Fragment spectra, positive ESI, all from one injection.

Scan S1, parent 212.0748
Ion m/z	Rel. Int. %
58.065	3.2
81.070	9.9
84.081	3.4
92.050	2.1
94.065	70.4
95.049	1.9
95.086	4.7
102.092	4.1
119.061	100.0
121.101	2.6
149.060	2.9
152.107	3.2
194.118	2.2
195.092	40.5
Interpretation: Tentative composition C10H14NO2S+. This spectrum alone may not be enough to confirm it. It comes off at 10.5 min.

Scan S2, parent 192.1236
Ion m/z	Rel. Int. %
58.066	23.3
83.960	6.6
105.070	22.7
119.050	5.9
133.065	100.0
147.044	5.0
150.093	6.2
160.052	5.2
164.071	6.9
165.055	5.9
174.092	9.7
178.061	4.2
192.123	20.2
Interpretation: Tentative composition C8H18NO4+. This spectrum alone may not be enough to confirm it. It comes off at 10.5 min.

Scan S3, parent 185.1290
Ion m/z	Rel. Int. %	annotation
93.070	32.4	C7H9+ (loss of C2H8N2O2)
97.065	32.6	C6H9O+ (loss of C3H8N2O)
102.092	27.9	C5H12NO+ (loss of C4H5NO)
107.086	48.3	C8H11+ (loss of CH6N2O2)
108.962	46.4
111.045	84.7	C6H7O2+ (loss of C3H10N2)
121.101	38.1
125.024	100.0
125.060	44.7	C7H9O2+ (loss of C2H8N2)
139.113	43.7
149.061	34.3
149.097	26.9
167.108	33.5
185.130	52.4	C9H17N2O2+ precursor
Interpretation: Tentative composition C9H17N2O2+. This spectrum alone may not be enough to confirm it. Confidence 0.74. It comes off at 10.6 min.

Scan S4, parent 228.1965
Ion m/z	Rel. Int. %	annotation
58.066	100.0	C3H8N+
88.076	42.9	C4H10NO+
112.051	27.1
141.001	21.3
149.060	32.1
153.066	12.3
196.098	15.8
Interpretation: Tentative composition C13H26NO2+. Confidence 0.59. It comes off at 10.6 min.

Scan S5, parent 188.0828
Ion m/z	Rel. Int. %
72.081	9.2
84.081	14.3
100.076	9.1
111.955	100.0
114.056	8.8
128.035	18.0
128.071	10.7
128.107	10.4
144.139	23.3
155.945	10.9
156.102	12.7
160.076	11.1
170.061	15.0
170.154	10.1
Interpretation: Low-mass fragments fit 128.107 C7H14NO+, 100.076 C5H10NO+, 84.081 C5H10N+, 72.081 C4H10N+. It comes off at 10.6 min.

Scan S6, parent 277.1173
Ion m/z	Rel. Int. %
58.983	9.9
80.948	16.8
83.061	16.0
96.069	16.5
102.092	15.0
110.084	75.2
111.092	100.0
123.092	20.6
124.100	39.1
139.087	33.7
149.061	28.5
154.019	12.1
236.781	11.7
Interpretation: Low-mass fragments fit 139.087 C7H11N2O+, 123.092 C7H11N2+, 111.092 C6H11N2+, 102.092 C5H12NO+, 83.061 C4H7N2+. It comes off at 10.7 min.

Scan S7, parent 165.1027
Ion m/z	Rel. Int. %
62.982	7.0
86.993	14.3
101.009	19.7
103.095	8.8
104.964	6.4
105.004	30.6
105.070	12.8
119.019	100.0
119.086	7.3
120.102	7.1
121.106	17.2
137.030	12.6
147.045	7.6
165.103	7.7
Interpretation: Tentative composition C9H13N2O+. This spectrum alone may not be enough to confirm it. It comes off at 10.7 min.

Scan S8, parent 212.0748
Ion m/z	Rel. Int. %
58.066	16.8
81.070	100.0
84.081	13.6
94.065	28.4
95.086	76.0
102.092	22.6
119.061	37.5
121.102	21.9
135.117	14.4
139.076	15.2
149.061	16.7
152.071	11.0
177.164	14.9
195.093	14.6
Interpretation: Low-mass fragments fit 152.071 C8H10NO2+, 139.076 C8H11O2+, 121.102 C9H13+, 95.086 C7H11+, 94.065 C6H8N+, 84.081 C5H10N+, 81.070 C6H9+, 58.066 C3H8N+. It comes off at 10.8 min.

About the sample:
Instrument: Q Exactive
Preparation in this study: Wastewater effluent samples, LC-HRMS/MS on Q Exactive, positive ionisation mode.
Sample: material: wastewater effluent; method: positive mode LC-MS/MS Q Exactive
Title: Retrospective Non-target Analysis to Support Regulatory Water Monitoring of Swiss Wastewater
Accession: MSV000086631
